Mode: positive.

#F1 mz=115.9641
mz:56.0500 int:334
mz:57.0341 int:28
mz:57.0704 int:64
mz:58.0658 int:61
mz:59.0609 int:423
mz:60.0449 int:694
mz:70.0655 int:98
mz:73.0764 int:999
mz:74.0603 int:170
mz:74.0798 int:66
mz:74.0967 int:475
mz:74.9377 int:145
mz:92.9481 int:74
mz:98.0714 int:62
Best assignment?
No confident formula. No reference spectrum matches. Observed at 1206 s.

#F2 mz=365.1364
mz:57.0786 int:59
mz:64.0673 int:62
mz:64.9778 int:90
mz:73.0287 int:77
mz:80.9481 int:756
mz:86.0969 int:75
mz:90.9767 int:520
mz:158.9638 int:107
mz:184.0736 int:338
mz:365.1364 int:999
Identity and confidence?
No confident formula. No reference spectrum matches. Observed at 1207 s.

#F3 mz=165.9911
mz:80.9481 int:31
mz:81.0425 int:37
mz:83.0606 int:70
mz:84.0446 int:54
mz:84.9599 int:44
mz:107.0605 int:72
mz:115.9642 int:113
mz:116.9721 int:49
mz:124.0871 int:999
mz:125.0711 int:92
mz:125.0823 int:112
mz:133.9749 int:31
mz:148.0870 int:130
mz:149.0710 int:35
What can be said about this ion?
No confident formula. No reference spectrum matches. Observed at 1224 s.

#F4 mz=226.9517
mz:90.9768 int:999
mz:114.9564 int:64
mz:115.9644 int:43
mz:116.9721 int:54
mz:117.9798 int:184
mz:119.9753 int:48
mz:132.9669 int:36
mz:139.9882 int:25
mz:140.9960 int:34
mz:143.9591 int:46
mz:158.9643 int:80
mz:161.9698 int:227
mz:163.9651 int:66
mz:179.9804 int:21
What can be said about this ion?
Likely inorganic or metal-containing ion. (p = 0.80). Observed at 1235 s.

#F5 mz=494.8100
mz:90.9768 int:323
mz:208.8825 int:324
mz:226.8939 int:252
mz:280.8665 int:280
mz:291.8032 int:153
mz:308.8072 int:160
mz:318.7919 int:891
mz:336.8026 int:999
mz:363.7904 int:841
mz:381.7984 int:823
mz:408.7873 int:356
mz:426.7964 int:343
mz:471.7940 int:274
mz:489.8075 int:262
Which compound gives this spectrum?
Likely inorganic or metal-containing ion. (p = 0.80). Observed at 1237 s.

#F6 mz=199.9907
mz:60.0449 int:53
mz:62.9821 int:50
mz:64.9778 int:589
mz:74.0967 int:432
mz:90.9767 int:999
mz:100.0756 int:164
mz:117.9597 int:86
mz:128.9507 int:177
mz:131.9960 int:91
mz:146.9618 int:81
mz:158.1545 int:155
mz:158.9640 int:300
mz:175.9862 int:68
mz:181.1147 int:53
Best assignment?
Likely inorganic or metal-containing ion. (p = 0.80). Observed at 1241 s.

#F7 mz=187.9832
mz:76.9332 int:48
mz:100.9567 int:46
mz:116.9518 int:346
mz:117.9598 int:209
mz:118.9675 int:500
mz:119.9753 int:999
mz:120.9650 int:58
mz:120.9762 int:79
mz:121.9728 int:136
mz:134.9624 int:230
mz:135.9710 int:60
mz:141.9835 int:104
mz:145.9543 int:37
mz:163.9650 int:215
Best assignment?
Likely inorganic or metal-containing ion. (p = 0.80). Observed at 1244 s.

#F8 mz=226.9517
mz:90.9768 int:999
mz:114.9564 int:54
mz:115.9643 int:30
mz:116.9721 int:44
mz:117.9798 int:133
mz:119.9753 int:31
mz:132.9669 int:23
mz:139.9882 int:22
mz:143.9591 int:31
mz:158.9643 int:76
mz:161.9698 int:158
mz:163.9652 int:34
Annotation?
Likely inorganic or metal-containing ion. (p = 0.80). Observed at 1262 s.

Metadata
Acquired on: Q-Exactive plus
Method: MS1 resolution 35K, TOP4
Dose: 0.1 relative concentration
Material: NIST standard mixture
Run type: standard
Dataset: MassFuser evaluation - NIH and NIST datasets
